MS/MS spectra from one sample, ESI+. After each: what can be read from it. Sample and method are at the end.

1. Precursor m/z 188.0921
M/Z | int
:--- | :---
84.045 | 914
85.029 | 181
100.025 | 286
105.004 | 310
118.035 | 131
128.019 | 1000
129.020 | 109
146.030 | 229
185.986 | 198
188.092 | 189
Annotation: Best ion formula, uncertain: C8H14NO4+. Much of the strong signal is not assigned to this ion. Observed at 48 s.

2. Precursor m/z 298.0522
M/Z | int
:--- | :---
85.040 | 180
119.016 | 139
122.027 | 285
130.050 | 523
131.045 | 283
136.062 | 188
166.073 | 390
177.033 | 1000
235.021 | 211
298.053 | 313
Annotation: [M+H]+ of C8H15N3O5S2; probably Cystinylglycine, NC(CSSCC(N)C(=O)NCC(=O)O)C(=O)O or a near isomer. Class: Carboxylic acids and derivatives. Confidence 0.80. Observed at 90 s.
Structure candidates for C8H15N3O5S2 [M+H]+, most likely first: Cystinylglycine, NC(CSSCC(N)C(=O)NCC(=O)O)C(=O)O 0.80; NCC(=O)NC(CSSCC(N)C(=O)O)C(=O)O 0.04; something else 0.16
Peak formulas, by exact mass: 85.040 C3H5N2O+; 119.016 C4H7O2S+; 122.027 C3H8NO2S+; 130.050 C5H8NO3+; 131.045 C4H7N2O3+; 166.073 C6H16NS2+; 177.033 C5H9N2O3S+; 235.021 C7H11N2O3S2+ (CH5NO2 lost); 298.053 C8H16N3O5S2+ (precursor)

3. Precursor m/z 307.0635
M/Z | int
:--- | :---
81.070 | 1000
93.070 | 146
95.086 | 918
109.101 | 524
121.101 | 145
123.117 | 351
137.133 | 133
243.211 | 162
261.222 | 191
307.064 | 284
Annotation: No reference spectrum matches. Candidate ion formulas, none certain: C15H15O5S+, score 0.47. Small ions: 121.101 C9H13+, 95.086 C7H11+, 93.070 C7H9+, 81.070 C6H9+. Observed at 92 s.

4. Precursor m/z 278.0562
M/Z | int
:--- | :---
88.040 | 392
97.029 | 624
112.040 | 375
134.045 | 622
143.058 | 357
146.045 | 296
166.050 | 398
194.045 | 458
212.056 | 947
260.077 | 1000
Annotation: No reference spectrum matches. No formula scored well. Small ions: 112.040 C5H6NO2+, 97.029 C5H5O2+, 88.040 C3H6NO2+. Observed at 97 s.

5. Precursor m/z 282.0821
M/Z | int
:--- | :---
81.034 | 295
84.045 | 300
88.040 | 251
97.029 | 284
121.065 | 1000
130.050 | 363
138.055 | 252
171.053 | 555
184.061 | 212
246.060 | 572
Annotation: Best ion formula, uncertain: C9H16NO9+. Confidence 0.70. Observed at 106 s.
Structure candidates for C9H15NO9 [M+H]+, most likely first: O=C(O)C(CO)NC(=O)C1OC(O)C(O)C(O)C1O (in silico) 0.09; O=CC(O)C(O)C(O)C(O)C(=O)NC(CO)C(=O)O (in silico) 0.04; something else 0.87
Peak formulas, by exact mass: 81.034 C5H5O+; 84.045 C4H6NO+; 88.040 C3H6NO2+; 97.029 C5H5O2+; 121.065 C8H9O+; 130.050 C5H8NO3+; 138.055 C7H8NO2+; 171.053 C7H9NO4+•; 184.061 C8H10NO4+ (CH6O5 lost)

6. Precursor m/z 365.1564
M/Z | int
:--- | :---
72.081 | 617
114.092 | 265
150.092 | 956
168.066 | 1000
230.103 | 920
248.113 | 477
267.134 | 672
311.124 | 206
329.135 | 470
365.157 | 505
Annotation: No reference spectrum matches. No formula scored well. Neutral losses: 2 H2O to 329.135, 3 H2O to 311.124. Small ions: 168.066 C8H10NO3+, 150.092 C9H12NO+, 114.092 C6H12NO+, 72.081 C4H10N+. Observed at 115 s.

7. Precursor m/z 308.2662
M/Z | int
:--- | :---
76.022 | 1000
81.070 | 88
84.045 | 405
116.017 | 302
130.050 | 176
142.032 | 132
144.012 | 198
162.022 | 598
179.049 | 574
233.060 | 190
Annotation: Best ion formula, uncertain: C20H35O2+. The selected precursor is its M+1 isotope peak. Observed at 131 s.

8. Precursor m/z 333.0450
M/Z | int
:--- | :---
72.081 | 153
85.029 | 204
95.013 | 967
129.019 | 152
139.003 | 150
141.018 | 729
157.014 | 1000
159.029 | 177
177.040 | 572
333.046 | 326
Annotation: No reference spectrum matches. No formula scored well. Neutral losses: C6H8O6 to 157.014. Small ions: 157.014 C6H5O5+, 129.019 C5H5O4+, 95.013 C5H3O2+, 85.029 C4H5O2+, 72.081 C4H10N+. Observed at 134 s.

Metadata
Study organism: Solanum lycopersicum
Mass spectrometer: Q Exactive
Extract: methanol-water (1:1)
Method: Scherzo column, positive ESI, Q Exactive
Dataset: Tomato Endophyte Positive Mode
